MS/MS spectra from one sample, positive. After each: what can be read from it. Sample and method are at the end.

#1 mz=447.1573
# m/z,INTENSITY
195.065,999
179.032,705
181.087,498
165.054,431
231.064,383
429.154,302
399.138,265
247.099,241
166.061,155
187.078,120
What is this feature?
Tentative composition C23H27O9+. (p = 0.66). Elutes at 11.2 min.
Annotated peaks: 429.154: C23H25O8+ (H2O lost) | 247.099: C14H15O4+ | 231.064: C13H11O4+ | 195.065: C10H11O4+ | 181.087: C10H13O3+ | 179.032: C9H7O4+ | 165.054: C9H9O3+

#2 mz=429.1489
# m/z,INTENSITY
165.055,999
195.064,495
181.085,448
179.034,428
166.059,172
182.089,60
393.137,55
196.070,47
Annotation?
Tentative composition C23H25O8+. (p = 0.74). Elutes at 11.8 min.
Annotated peaks: 393.137: C23H21O6+ (2 H2O lost) | 195.064: C10H11O4+ | 181.085: C10H13O3+ | 179.034: C9H7O4+ | 165.055: C9H9O3+

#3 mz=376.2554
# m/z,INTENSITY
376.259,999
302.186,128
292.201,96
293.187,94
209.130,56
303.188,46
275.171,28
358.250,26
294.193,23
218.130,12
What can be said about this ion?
Likely CC(C)(C)C(=O)Nc1cc(NC(=O)C(C)(C)C)cc(NC(=O)C(C)(C)C)c1 (C21H33N3O3, [M+H]+). Class: Benzene and substituted derivatives. (p = 0.75). Elutes at 12.9 min.
Annotated peaks: 376.259: C21H34N3O3+ (precursor) | 358.250: C21H32N3O2+ (H2O lost) | 302.186: C17H24N3O2+ (C4H10O lost) | 292.201: C16H26N3O2+ (*Nc1cc(NC(=O)C(C)(C)C)cc(NC(=O)C(C)(C)C)c1) | 209.130: C11H17N2O2+ (C10H17NO lost)
Structure candidates for C21H33N3O3 [M+H]+, most likely first: 75% CC(C)(C)C(=O)Nc1cc(NC(=O)C(C)(C)C)cc(NC(=O)C(C)(C)C)c1 | 25% something else

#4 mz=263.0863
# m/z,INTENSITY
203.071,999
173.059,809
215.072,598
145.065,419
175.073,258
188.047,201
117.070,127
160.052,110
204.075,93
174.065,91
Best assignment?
Likely metal adduct ion. (p = 0.55). Elutes at 13.0 min.

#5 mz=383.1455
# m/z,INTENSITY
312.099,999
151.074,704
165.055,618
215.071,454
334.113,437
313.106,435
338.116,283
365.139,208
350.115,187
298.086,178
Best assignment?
Tentative composition C22H23O6+. (p = 0.76). Elutes at 13.0 min.
Annotated peaks: 365.139: C22H21O5+ (H2O lost) | 313.106: C18H17O5+ (C4H6O lost) | 215.071: C13H11O3+ (C9H12O3 lost) | 165.055: C9H9O3+ | 151.074: C9H11O2+
Structure candidates for C22H24O7 [M+H-H2O]+, most likely first: 20% COc1ccc(C2OCC3C(c4cc(OC)c5c(c4)OCO5)OCC23)cc1OC | 80% something else

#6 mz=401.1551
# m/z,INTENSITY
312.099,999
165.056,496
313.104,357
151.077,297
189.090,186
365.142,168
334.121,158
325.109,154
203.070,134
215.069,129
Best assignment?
[M+H]+ of C22H24O7; probably COc1ccc(C2OCC3C(c4cc(OC)c5c(c4)OCO5)OCC23)cc1OC or a near isomer. Class: Furanoid lignans. (p = 0.81). Elutes at 13.0 min.
Annotated peaks: 365.142: C22H21O5+ (2 H2O lost) | 325.109: C19H17O5+ (C3H8O2 lost) | 215.069: C13H11O3+ (C9H14O4 lost) | 203.070: C12H11O3+ (C10H14O4 lost) | 189.090: C12H13O2+ | 165.056: C9H9O3+ | 151.077: C9H11O2+
Structure candidates for C22H24O7 [M+H]+, most likely first: 26% COc1ccc(C2OCC3C(c4cc(OC)c5c(c4)OCO5)OCC23)cc1OC | 74% something else

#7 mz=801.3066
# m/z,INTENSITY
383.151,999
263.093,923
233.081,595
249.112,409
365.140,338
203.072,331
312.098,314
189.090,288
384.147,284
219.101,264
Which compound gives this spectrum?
Tentatively COc1ccc(C2OCC3C(c4cc(OC)c5c(c4)OCO5)OCC23)cc1OC or a related isomer (C22H24O7, [2M+H]+). Another ion of the same compound would help confirm this. (p = 0.63). Elutes at 13.1 min.
Annotated peaks: 263.093: C14H15O5+ | 249.112: C14H17O4+ | 233.081: C13H13O4+ | 219.101: C13H15O3+ | 203.072: C12H11O3+ | 189.090: C12H13O2+

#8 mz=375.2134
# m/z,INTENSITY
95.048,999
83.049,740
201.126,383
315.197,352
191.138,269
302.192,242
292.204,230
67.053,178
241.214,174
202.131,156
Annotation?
Tentative composition C22H31O5+. Class: Prenol lipids. (p = 0.88). Elutes at 13.2 min.
Annotated peaks: 315.197: C20H27O3+ (C2H4O2 lost) | 201.126: C14H17O+ (C8H14O4 lost) | 95.048: C6H7O+ | 83.049: C5H7O+ | 67.053: C5H7+
Structure candidates for C22H34O7 [M+H-2H2O]+, most likely first: 26% Forskolin, C=CC1(C)CC(=O)C2(O)C(C)(O1)C(OC(C)=O)C(O)C1C(C)(C)CCC(O)C12C | 7% Isoforskolin, C=CC1(C)CC(=O)C2(O)C(C)(O1)C(O)C(OC(C)=O)C1C(C)(C)CCC(O)C12C | 4% C=CC1(C)CC(=O)C2(O)C3(C)CCC(O)C(C)(C)C3C(O)C(OC(C)=O)C2(C)O1 (in silico) | 3% C=CC1(C)CC(=O)C2(O)C(C)(O1)C(O)C(O)C1C(C)(C)CCC(OC(C)=O)C12C (in silico) | 60% something else

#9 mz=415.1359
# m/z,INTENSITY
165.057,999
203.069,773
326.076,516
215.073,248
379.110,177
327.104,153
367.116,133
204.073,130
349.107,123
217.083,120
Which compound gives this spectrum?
Tentative composition C22H23O8+. (p = 0.57). Elutes at 14.0 min.
Annotated peaks: 367.116: C21H19O6+ (CH4O2 lost) | 349.107: C21H17O5+ (CH6O3 lost) | 217.083: C13H13O3+ (C9H10O5 lost) | 203.069: C12H11O3+
Structure candidates for C22H22O8 [M+H]+, most likely first: 36% Epiexcelsin, COc1cc(C2OCC3C(c4cc(OC)c5c(c4)OCO5)OCC23)cc2c1OCO2 | 6% 2',2' '-dimethoxysesamin, COc1c(C2OCC3C(c4ccc5c(c4OC)OCO5)OCC23)ccc2c1OCO2 | 58% something else

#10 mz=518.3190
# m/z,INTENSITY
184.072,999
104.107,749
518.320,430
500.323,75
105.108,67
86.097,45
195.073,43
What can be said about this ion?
C26H49NO7P+; most likely C26H48NO7P as [M+H]+. No structure assigned. Class: Glycerophospholipids. (p = 0.88). Elutes at 14.4 min.
Annotated peaks: 518.320: C26H49NO7P+ (precursor) | 184.072: C5H15NO4P+ | 104.107: C5H14NO+ | 86.097: C5H12N+

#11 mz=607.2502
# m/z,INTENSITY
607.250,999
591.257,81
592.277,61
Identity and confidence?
Tentative composition C33H36N4NaO6+. A better scan would help confirm this. Elutes at 20.3 min.

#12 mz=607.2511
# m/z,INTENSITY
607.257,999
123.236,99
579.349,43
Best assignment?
Tentative composition C33H36N4NaO6+. A better scan would help confirm this. Elutes at 20.4 min.

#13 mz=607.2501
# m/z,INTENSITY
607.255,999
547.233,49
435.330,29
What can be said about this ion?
Tentative composition C33H36N4NaO6+. A better scan would help confirm this. (p = 0.71). Elutes at 20.4 min.
Structure candidates for C33H36N4O6 [M+Na]+, most likely first: 22% Lumirubin, C=CC1=C(C)C(=Cc2[nH]c(CC3=C(CCC(=O)O)C4(C)CC=C5C(=CC4=N3)NC(=O)C5C)c(CCC(=O)O)c2C)NC1=O | 78% something else

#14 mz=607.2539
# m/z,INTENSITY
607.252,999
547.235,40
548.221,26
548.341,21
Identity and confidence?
Tentative composition C33H36N4NaO6+. A better scan would help confirm this. (p = 0.71). Elutes at 20.4 min.
Structure candidates for C33H36N4O6 [M+Na]+, most likely first: 22% Lumirubin, C=CC1=C(C)C(=Cc2[nH]c(CC3=C(CCC(=O)O)C4(C)CC=C5C(=CC4=N3)NC(=O)C5C)c(CCC(=O)O)c2C)NC1=O | 78% something else

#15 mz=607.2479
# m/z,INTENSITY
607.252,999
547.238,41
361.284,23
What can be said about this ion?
Tentative composition C33H36N4NaO6+. A better scan would help confirm this. (p = 0.71). Elutes at 20.4 min.
Annotated peaks: 607.252: C33H36N4NaO6+ (precursor) | 547.238: C33H31N4O4+ (H5NaO2 lost)
Structure candidates for C33H36N4O6 [M+Na]+, most likely first: 22% Lumirubin, C=CC1=C(C)C(=Cc2[nH]c(CC3=C(CCC(=O)O)C4(C)CC=C5C(=CC4=N3)NC(=O)C5C)c(CCC(=O)O)c2C)NC1=O | 78% something else

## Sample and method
Source: Leucophyllum frutescens
Mass spectrometer: micrOTOF-Q II
Setting: non-Australian
Phylogenetic clade: o
Material: leaf extract
Title: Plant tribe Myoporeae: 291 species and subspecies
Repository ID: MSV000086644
